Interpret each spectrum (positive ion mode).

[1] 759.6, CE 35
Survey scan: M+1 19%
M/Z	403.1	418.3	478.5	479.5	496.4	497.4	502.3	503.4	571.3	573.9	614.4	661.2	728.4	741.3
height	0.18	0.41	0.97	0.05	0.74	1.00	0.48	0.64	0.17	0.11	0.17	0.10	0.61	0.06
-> Ion formula probably C42H81NO8P+. What was isolated is the M+1 isotope of that ion. Estimated probability 0.66. Eluted at 45.1 min.

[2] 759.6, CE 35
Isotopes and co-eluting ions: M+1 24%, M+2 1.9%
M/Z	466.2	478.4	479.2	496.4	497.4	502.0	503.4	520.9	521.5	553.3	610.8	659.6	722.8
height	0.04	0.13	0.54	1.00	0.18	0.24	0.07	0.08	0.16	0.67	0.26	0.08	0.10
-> Ion formula probably C42H81NO8P+. What was isolated is the M+1 isotope of that ion. Eluted at 45.3 min.

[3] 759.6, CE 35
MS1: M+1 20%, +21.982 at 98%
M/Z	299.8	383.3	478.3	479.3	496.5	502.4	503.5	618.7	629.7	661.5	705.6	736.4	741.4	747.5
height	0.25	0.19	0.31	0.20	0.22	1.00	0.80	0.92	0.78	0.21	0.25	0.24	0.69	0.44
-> Ion formula probably C42H81NO8P+. What was isolated is the M+1 isotope of that ion. Eluted at 51.5 min.

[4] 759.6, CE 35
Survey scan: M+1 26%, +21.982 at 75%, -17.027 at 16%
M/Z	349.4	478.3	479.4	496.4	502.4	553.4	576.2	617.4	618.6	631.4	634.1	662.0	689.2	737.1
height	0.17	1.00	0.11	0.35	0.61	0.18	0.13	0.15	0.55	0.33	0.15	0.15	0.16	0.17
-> Ion formula probably C42H81NO8P+. What was isolated is the M+1 isotope of that ion. Eluted at 51.4 min.

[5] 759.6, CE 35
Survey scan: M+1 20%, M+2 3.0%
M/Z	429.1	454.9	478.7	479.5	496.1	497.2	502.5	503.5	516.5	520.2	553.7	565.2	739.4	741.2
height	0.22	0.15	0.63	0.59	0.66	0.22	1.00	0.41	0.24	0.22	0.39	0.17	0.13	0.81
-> Ion formula probably C42H81NO8P+. What was isolated is the M+1 isotope of that ion. Eluted at 45.1 min.

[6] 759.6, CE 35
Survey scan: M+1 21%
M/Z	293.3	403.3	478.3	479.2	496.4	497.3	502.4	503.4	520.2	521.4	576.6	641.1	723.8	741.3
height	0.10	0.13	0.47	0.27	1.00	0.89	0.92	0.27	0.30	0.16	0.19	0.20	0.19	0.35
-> Ion formula probably C42H81NO8P+. What was isolated is the M+1 isotope of that ion. Eluted at 45.4 min.

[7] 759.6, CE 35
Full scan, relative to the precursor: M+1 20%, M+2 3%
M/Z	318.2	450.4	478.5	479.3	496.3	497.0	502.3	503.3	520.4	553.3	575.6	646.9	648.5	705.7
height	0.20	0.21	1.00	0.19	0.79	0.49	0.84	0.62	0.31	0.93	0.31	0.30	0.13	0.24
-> Ion formula probably C42H81NO8P+. What was isolated is the M+1 isotope of that ion. Eluted at 45.5 min.

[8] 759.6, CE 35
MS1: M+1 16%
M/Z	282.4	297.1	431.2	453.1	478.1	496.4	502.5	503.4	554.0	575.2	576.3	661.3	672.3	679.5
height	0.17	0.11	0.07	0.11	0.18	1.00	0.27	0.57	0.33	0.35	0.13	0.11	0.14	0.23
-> Ion formula probably C42H81NO8P+. Eluted at 45.4 min.

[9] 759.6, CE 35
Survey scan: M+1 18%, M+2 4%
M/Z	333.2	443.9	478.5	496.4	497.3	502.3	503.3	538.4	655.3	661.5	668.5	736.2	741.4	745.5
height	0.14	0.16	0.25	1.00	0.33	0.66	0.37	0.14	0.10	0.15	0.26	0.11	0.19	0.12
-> Ion formula probably C42H81NO8P+. What was isolated is the M+1 isotope of that ion. Eluted at 45.2 min.

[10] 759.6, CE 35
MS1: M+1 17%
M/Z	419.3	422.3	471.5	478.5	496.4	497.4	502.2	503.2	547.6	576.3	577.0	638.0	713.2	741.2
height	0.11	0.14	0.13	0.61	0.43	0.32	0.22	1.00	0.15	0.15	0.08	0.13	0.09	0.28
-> Ion formula probably C42H81NO8P+. What was isolated is the M+1 isotope of that ion. Eluted at 45.6 min.

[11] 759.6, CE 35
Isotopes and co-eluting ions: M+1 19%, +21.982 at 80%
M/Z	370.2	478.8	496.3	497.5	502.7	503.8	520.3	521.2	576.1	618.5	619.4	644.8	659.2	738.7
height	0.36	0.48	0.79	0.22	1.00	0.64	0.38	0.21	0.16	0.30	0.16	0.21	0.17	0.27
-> Ion formula probably C42H81NO8P+. What was isolated is the M+1 isotope of that ion. Eluted at 51.4 min.

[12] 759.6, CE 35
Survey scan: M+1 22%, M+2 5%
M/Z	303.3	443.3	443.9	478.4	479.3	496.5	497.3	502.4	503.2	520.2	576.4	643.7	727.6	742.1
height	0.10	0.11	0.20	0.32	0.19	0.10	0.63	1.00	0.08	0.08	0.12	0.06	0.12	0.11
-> Ion formula probably C42H81NO8P+. What was isolated is the M+1 isotope of that ion. Eluted at 45.6 min.

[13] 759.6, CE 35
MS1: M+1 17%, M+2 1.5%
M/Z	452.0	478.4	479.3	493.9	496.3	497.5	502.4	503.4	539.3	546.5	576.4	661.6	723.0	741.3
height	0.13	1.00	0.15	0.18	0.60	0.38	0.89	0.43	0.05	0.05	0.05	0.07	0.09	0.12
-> Ion formula probably C42H81NO8P+. Eluted at 45.6 min.

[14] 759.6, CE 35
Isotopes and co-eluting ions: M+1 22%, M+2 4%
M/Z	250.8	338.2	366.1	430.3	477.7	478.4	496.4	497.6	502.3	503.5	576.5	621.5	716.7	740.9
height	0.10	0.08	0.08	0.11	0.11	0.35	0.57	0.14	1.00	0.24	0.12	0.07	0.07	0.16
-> Ion formula probably C42H81NO8P+. What was isolated is the M+1 isotope of that ion. Eluted at 45.5 min.

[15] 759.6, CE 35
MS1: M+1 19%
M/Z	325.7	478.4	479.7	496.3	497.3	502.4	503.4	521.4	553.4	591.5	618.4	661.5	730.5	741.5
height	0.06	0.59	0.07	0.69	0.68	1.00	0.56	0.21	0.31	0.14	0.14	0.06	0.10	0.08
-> Ion formula probably C42H81NO8P+. What was isolated is the M+1 isotope of that ion. Estimated probability 0.66. Eluted at 45.3 min.

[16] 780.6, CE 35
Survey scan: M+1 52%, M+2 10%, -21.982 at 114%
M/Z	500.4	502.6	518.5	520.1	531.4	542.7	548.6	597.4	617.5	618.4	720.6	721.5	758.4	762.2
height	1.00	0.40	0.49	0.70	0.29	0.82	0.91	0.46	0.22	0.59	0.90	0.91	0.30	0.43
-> Ion formula probably C42H80NNaO8P+. This ion alone may not settle the call. Eluted at 51.5 min.

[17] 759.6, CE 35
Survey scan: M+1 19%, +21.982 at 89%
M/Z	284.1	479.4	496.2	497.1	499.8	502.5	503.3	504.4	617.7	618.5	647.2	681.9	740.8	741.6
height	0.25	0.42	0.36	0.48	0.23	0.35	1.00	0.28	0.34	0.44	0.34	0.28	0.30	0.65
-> Ion formula probably C42H81NO8P+. What was isolated is the M+1 isotope of that ion. Eluted at 51.4 min.

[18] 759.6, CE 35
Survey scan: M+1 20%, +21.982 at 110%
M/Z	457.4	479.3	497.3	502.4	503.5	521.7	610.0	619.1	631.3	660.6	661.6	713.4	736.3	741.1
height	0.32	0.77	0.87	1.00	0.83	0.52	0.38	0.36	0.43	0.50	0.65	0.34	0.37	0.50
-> Ion formula probably C42H81NO8P+. What was isolated is the M+1 isotope of that ion. Eluted at 51.5 min.

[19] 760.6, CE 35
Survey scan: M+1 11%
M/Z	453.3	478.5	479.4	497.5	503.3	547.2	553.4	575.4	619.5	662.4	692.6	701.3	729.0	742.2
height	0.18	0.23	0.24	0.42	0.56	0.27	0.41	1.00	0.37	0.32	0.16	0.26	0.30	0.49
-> A weak lead: PC 34:1, C42H82NO8P, [M+H]+. Estimated probability 0.65. Eluted at 45.2 min.

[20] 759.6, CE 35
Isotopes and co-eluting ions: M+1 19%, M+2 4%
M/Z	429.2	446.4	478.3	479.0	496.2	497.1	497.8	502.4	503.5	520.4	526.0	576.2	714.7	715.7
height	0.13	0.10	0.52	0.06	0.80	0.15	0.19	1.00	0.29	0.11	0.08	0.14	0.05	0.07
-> Ion formula probably C42H81NO8P+. What was isolated is the M+1 isotope of that ion. Eluted at 45.5 min.

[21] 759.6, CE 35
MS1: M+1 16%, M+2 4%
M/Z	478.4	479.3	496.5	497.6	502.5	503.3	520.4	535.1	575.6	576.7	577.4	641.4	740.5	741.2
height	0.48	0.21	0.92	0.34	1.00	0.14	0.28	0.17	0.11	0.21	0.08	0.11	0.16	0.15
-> Ion formula probably C42H81NO8P+. What was isolated is the M+1 isotope of that ion. Estimated probability 0.70. Eluted at 45.3 min.

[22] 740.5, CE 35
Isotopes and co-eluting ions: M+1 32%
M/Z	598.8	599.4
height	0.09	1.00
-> Ion formula probably C41H75NO8P+. A better scan would help confirm this. Estimated probability 0.70. Eluted at 49.3 min.

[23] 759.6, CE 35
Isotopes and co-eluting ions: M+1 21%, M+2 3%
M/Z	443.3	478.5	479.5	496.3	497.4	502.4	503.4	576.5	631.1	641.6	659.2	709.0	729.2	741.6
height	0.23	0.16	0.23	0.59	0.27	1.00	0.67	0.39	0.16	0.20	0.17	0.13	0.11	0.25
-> Ion formula probably C42H81NO8P+. Eluted at 45.3 min.

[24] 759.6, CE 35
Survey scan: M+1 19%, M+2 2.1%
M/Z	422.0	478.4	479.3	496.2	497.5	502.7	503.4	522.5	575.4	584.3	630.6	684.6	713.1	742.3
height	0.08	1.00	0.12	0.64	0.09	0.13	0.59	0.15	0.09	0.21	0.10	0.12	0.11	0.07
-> Ion formula probably C42H81NO8P+. What was isolated is the M+1 isotope of that ion. Eluted at 45.2 min.

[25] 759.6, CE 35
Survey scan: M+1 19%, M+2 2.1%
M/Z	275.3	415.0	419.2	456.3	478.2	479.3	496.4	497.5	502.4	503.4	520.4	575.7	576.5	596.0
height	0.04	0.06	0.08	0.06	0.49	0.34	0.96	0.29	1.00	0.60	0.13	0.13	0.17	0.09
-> Ion formula probably C42H81NO8P+. What was isolated is the M+1 isotope of that ion. Estimated probability 0.69. Eluted at 45.2 min.

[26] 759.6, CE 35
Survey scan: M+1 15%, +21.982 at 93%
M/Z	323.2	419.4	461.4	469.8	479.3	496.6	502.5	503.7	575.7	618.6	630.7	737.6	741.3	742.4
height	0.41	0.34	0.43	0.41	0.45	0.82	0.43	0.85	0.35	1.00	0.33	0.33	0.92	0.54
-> Ion formula probably C42H81NO8P+. What was isolated is the M+1 isotope of that ion. Eluted at 51.5 min.

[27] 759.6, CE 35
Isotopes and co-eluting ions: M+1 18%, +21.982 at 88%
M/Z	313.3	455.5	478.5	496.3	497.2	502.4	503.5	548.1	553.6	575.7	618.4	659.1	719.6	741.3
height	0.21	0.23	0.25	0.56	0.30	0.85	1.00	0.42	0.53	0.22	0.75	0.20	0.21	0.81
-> Ion formula probably C42H81NO8P+. What was isolated is the M+1 isotope of that ion. Eluted at 51.4 min.

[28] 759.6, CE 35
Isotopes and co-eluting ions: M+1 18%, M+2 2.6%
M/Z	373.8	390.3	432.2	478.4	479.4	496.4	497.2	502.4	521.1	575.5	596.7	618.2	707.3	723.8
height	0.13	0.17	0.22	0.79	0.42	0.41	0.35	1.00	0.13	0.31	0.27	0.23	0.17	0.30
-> Ion formula probably C42H81NO8P+. Eluted at 45.5 min.

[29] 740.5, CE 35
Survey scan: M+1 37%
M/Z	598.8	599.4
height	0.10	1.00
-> Ion formula probably C41H75NO8P+. A better scan would help confirm this. Eluted at 49.3 min.

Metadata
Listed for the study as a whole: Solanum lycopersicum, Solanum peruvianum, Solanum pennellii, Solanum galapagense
Mass spectrometer: LTQ-FT (Thermo Fisher Scientific)
This injection: cultivar: Micro-Tom; tissue: fruit; organism: Solanum lycopersicum
Dataset: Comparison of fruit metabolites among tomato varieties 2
